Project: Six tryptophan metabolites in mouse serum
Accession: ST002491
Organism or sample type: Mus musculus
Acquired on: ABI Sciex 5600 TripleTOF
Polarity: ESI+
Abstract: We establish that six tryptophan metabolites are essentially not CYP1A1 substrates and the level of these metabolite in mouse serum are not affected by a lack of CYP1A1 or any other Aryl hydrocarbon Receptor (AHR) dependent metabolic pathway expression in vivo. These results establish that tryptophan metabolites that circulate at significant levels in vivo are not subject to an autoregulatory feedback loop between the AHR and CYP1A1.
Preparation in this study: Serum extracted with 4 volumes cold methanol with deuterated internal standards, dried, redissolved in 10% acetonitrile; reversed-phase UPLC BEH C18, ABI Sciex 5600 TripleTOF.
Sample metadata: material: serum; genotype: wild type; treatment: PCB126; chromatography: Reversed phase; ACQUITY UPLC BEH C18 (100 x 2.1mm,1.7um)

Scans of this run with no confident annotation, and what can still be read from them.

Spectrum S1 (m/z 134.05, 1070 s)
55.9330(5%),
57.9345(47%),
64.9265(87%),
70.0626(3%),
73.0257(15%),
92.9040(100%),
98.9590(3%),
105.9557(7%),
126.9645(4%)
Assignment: Reads as inorganic or metal-containing ion.

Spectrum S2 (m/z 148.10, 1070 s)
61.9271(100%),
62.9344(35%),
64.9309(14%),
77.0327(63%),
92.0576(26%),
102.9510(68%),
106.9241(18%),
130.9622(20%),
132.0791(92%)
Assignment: Reads as inorganic or metal-containing ion. A better scan would help confirm this.

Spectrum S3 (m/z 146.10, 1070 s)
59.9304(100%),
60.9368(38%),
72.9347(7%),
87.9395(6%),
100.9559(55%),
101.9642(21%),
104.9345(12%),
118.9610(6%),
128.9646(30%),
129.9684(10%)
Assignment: Reads as inorganic or metal-containing ion.

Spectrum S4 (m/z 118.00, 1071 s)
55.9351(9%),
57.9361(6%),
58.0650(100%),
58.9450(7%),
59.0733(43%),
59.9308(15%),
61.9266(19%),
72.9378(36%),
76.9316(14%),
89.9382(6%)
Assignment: Reads as inorganic or metal-containing ion. A better scan would help confirm this.

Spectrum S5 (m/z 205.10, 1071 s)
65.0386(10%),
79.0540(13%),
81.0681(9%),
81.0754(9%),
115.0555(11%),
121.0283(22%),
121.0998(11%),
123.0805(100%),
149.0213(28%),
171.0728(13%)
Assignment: Formula: undetermined. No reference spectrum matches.

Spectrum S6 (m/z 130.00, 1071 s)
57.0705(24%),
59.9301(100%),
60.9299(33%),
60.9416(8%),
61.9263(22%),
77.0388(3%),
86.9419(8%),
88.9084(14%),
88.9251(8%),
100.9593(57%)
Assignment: Reads as inorganic or metal-containing ion.

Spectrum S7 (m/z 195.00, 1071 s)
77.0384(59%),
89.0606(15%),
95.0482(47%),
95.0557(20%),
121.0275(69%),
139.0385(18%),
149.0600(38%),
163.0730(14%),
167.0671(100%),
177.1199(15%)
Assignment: Formula: undetermined. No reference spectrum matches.

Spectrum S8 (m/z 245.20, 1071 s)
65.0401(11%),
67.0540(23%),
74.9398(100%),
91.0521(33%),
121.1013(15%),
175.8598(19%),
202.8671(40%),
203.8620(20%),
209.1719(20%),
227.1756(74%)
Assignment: Reads as inorganic or metal-containing ion. A better scan would help confirm this.

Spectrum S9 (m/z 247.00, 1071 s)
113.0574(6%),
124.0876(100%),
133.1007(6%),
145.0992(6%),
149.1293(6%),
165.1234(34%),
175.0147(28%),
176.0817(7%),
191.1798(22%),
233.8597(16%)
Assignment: Reads as inorganic or metal-containing ion. A better scan would help confirm this.

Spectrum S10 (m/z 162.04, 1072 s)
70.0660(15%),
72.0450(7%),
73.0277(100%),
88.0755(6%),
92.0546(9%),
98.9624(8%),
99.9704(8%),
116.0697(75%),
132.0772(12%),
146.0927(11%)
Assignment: Formula: undetermined. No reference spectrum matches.

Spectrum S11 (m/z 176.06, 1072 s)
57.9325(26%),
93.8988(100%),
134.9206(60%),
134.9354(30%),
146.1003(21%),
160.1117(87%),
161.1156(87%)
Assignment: Reads as inorganic or metal-containing ion. A better scan would help confirm this.

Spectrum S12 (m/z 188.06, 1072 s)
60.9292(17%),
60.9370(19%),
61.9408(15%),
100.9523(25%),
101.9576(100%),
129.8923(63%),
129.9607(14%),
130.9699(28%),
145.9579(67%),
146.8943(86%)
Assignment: Reads as inorganic or metal-containing ion. A better scan would help confirm this.

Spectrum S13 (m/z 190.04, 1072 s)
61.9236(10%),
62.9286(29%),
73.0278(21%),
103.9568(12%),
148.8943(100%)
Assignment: Reads as inorganic or metal-containing ion. A better scan would help confirm this.

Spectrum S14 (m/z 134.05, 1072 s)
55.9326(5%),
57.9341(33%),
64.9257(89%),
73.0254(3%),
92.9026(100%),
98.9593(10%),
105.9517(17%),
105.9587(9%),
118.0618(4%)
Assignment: Reads as inorganic or metal-containing ion.

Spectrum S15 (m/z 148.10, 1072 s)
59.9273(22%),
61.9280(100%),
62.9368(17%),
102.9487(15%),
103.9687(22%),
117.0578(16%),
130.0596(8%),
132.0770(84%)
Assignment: Reads as inorganic or metal-containing ion.

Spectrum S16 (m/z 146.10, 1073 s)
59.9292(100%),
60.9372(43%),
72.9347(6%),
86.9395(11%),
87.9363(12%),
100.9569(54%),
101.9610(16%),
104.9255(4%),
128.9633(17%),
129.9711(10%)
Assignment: Reads as inorganic or metal-containing ion.

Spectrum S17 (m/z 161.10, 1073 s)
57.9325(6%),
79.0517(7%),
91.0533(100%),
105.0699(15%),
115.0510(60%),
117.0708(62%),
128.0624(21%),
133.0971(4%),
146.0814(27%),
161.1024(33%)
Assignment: Formula: undetermined. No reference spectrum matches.

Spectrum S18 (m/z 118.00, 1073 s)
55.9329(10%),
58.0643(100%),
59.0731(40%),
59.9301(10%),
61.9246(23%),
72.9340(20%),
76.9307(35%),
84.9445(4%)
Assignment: Reads as inorganic or metal-containing ion. A better scan would help confirm this.

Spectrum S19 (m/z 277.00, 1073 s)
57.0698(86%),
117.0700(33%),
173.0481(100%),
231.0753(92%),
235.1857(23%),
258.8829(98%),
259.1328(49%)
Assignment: Formula: undetermined. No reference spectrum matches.

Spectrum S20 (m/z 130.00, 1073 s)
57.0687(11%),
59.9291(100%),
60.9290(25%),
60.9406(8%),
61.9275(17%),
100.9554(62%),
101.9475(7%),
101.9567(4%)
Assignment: Reads as inorganic or metal-containing ion.

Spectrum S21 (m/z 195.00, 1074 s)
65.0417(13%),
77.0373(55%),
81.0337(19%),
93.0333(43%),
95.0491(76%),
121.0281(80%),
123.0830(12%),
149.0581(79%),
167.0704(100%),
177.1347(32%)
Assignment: Formula: undetermined. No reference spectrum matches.

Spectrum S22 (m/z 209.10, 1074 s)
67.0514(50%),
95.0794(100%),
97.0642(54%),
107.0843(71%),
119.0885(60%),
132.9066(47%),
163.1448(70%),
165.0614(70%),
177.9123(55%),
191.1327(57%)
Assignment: Reads as inorganic or metal-containing ion. A better scan would help confirm this.

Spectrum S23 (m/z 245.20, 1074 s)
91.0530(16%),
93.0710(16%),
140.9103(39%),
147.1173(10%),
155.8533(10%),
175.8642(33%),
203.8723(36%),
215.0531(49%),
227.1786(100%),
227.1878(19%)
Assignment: Reads as inorganic or metal-containing ion. A better scan would help confirm this.

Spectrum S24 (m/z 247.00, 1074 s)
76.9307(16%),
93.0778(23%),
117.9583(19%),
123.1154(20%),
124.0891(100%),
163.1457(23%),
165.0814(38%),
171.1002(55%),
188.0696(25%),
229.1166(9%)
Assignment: Reads as inorganic or metal-containing ion. A better scan would help confirm this.

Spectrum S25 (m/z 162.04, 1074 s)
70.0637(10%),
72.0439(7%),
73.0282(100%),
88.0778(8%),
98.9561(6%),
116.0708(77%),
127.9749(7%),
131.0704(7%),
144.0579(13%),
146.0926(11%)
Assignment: Formula: undetermined. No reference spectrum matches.

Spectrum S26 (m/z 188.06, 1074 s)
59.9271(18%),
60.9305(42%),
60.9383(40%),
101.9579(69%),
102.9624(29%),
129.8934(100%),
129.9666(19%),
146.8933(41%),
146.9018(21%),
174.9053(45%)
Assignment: Reads as inorganic or metal-containing ion.

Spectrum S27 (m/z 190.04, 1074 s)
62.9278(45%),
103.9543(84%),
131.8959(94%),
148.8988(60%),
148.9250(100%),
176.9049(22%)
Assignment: Reads as inorganic or metal-containing ion.

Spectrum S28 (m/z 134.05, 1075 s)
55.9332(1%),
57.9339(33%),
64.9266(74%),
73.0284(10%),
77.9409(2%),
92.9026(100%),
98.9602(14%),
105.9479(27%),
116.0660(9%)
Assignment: Reads as inorganic or metal-containing ion.

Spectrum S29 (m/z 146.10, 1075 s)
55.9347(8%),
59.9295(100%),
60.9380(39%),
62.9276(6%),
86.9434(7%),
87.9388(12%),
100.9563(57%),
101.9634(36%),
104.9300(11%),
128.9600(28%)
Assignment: Reads as inorganic or metal-containing ion.

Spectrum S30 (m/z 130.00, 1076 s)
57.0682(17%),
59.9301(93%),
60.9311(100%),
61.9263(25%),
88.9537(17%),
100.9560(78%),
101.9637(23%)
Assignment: Reads as inorganic or metal-containing ion.

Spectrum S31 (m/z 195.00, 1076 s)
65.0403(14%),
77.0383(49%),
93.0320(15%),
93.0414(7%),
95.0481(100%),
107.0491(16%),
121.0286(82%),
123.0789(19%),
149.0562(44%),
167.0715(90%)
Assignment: Formula: undetermined. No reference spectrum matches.

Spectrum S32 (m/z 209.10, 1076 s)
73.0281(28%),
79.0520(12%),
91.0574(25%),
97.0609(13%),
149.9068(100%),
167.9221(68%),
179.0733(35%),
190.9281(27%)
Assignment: Reads as inorganic or metal-containing ion. A better scan would help confirm this.

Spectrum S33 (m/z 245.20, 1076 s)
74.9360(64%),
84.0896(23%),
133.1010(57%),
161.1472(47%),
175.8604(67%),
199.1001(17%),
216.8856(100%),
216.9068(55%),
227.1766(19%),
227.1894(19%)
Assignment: Reads as inorganic or metal-containing ion. A better scan would help confirm this.

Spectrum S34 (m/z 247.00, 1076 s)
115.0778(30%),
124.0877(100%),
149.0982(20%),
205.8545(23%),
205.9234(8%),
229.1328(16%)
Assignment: Reads as inorganic or metal-containing ion. A better scan would help confirm this.
